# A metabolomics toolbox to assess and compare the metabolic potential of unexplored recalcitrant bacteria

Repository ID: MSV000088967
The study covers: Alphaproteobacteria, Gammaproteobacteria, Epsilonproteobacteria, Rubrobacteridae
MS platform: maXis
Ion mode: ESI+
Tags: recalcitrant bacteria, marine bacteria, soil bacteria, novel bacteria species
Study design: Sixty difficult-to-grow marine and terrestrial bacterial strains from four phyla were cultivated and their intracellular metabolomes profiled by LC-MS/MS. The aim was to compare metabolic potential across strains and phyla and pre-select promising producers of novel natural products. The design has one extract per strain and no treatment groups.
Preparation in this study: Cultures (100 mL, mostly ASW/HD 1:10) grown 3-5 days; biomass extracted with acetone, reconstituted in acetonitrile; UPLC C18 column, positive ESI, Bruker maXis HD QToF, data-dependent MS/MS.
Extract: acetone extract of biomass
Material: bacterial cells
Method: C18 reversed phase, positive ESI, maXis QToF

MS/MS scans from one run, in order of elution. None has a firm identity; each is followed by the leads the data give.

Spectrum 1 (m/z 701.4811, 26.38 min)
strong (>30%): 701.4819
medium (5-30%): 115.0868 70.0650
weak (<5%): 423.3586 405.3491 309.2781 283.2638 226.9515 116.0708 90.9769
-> By mass alone: 116.0708 C5H10NO2+, 115.0868 C5H11N2O+, 70.0650 C4H8N+. Commonly read as 70.0650 (proline immonium), though other structures fit.

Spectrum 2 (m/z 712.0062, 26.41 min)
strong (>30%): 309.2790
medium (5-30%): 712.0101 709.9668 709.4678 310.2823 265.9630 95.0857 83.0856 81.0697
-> By mass alone: 95.0857 C7H11+, 83.0856 C6H11+, 81.0697 C6H9+.

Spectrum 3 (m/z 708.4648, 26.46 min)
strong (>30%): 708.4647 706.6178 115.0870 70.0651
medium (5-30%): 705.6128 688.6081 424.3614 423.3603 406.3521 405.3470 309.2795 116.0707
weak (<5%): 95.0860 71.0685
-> By mass alone: 116.0707 C5H10NO2+, 115.0870 C5H11N2O+, 70.0651 C4H8N+. Commonly read as 70.0651 (proline immonium), though other structures fit.

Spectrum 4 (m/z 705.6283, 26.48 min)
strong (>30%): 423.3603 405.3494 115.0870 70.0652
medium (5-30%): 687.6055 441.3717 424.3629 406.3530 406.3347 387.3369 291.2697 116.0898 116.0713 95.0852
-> By mass alone: 116.0713 C5H10NO2+, 115.0870 C5H11N2O+, 95.0852 C7H11+, 70.0652 C4H8N+. Commonly read as 70.0652 (proline immonium), though other structures fit. Candidate ion formulas, none certain: C47H81N2O2+ (score 0.19, explains 79%).

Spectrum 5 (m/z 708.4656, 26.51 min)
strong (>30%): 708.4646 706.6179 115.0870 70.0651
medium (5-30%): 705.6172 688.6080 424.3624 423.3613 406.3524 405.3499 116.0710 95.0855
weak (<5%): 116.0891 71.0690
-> By mass alone: 116.0710 C5H10NO2+, 115.0870 C5H11N2O+, 95.0855 C7H11+, 70.0651 C4H8N+. Commonly read as 70.0651 (proline immonium), though other structures fit.

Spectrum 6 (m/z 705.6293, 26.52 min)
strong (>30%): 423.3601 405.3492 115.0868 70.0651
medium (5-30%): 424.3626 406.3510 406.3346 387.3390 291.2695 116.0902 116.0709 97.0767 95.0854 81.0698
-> By mass alone: 116.0709 C5H10NO2+, 115.0868 C5H11N2O+, 97.0767 C5H9N2+, 95.0854 C7H11+, 81.0698 C6H9+, 70.0651 C4H8N+. Commonly read as 70.0651 (proline immonium), though other structures fit.

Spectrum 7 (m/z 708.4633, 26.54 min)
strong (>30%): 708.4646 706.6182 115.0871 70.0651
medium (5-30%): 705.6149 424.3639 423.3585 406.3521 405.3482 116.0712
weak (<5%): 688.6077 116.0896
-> By mass alone: 116.0712 C5H10NO2+, 115.0871 C5H11N2O+, 70.0651 C4H8N+. Commonly read as 70.0651 (proline immonium), though other structures fit.

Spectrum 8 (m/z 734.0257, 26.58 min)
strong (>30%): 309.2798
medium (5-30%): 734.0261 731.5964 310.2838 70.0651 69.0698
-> By mass alone: 70.0651 C4H8N+, 69.0698 C5H9+.

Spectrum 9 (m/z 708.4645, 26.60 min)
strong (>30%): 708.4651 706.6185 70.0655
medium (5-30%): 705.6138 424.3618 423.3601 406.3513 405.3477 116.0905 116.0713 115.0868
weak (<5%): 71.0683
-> By mass alone: 116.0713 C5H10NO2+, 115.0868 C5H11N2O+, 70.0655 C4H8N+. Commonly read as 70.0655 (proline immonium), though other structures fit.

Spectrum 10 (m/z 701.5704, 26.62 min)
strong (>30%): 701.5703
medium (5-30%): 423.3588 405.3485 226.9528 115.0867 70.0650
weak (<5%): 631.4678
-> By mass alone: 115.0867 C5H11N2O+, 70.0650 C4H8N+. Commonly read as 70.0650 (proline immonium), though other structures fit.

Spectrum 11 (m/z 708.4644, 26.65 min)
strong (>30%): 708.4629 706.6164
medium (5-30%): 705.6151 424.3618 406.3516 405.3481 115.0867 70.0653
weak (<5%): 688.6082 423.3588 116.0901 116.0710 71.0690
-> By mass alone: 116.0710 C5H10NO2+, 115.0867 C5H11N2O+, 70.0653 C4H8N+. Commonly read as 70.0653 (proline immonium), though other structures fit.

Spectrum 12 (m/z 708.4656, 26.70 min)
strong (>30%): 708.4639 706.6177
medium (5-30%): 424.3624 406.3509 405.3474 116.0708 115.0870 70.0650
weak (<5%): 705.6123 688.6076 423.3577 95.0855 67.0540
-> By mass alone: 116.0708 C5H10NO2+, 115.0870 C5H11N2O+, 95.0855 C7H11+, 70.0650 C4H8N+, 67.0540 C5H7+. Commonly read as 70.0650 (proline immonium), though other structures fit.

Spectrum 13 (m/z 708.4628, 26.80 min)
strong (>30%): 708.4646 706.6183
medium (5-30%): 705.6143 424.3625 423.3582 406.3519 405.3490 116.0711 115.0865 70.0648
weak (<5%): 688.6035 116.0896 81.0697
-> By mass alone: 116.0711 C5H10NO2+, 115.0865 C5H11N2O+, 81.0697 C6H9+, 70.0648 C4H8N+. Commonly read as 70.0648 (proline immonium), though other structures fit.

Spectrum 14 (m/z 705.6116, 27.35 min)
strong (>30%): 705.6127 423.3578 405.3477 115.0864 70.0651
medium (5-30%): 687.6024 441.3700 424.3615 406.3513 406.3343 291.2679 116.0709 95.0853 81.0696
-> Likely formula C43H80N2O5 ([M+H]+, ion C43H81N2O5+).
Structure candidates for C43H80N2O5 [M+H]+, most likely first: CCCCCCCCC=CCCCCCCCC(=O)OC(CCCCCCCC=CCCCCCCCC)CC(=O)NC(CCCN)C(=O)O (in silico), p=0.16 | other, p=0.84
Peak assignments: 70.0651 C4H8N+ | 81.0696 C6H9+ | 95.0853 C7H11+ | 115.0864 C5H11N2O+ | 116.0709 C5H10NO2+ | 291.2679 C20H35O+ | 405.3477 C25H45N2O2+ | 406.3343 C25H44NO3+ | 423.3578 C25H47N2O3+ | 441.3700 C25H49N2O4+ | 687.6024 C43H79N2O4+ | 705.6127 C43H81N2O5+ precursor

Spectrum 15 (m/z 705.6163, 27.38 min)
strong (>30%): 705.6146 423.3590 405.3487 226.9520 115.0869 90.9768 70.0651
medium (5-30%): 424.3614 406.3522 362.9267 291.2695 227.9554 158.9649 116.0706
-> Ion formula C43H81N2O5+; adduct and structure open.
Peak assignments: 70.0651 C4H8N+ | 115.0869 C5H11N2O+ | 116.0706 C5H10NO2+ | 291.2695 C20H35O+ | 405.3487 C25H45N2O2+ | 423.3590 C25H47N2O3+ | 705.6146 C43H81N2O5+ precursor

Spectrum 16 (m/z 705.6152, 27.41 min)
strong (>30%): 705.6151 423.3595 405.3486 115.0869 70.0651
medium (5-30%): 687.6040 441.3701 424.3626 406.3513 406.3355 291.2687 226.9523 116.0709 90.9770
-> Likely formula C43H80N2O5 ([M+H]+, ion C43H81N2O5+). Class: Carboxylic acids and derivatives.
Structure candidates for C43H80N2O5 [M+H]+, most likely first: CCCCCCCCC=CCCCCCCCC(=O)OC(CCCCCCCC=CCCCCCCCC)CC(=O)NC(CCCN)C(=O)O (in silico), p=0.16 | other, p=0.84
Peak assignments: 70.0651 C4H8N+ | 115.0869 C5H11N2O+ | 116.0709 C5H10NO2+ | 291.2687 C20H35O+ | 405.3486 C25H45N2O2+ | 423.3595 C25H47N2O3+ | 441.3701 C25H49N2O4+ | 687.6040 C43H79N2O4+ | 705.6151 C43H81N2O5+ precursor

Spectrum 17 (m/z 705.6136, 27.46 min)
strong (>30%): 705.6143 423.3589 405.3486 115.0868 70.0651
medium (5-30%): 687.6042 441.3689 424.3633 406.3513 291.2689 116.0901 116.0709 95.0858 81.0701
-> Likely formula C43H80N2O5 ([M+H]+, ion C43H81N2O5+).
Structure candidates for C43H80N2O5 [M+H]+, most likely first: CCCCCCCCC=CCCCCCCCC(=O)OC(CCCCCCCC=CCCCCCCCC)CC(=O)NC(CCCN)C(=O)O (in silico), p=0.16 | other, p=0.84
Peak assignments: 70.0651 C4H8N+ | 81.0701 C6H9+ | 95.0858 C7H11+ | 115.0868 C5H11N2O+ | 116.0709 C5H10NO2+ | 291.2689 C20H35O+ | 405.3486 C25H45N2O2+ | 423.3589 C25H47N2O3+ | 441.3689 C25H49N2O4+ | 687.6042 C43H79N2O4+ | 705.6143 C43H81N2O5+ precursor
